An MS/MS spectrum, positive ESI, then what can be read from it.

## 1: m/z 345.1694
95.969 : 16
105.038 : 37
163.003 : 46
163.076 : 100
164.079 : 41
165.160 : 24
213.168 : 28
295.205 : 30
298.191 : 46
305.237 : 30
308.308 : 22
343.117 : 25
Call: Ion formula probably C20H25O5+. Much of the strong signal is not assigned to this ion. RT = 119 s

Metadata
Organism or sample type: Homo sapiens
MS platform: maXis
Study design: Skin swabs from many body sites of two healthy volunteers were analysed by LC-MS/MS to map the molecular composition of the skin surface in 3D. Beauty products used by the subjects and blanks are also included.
Extract: ethanol-water (1:1)
Material: skin swab
Clinical group: healthy
Method: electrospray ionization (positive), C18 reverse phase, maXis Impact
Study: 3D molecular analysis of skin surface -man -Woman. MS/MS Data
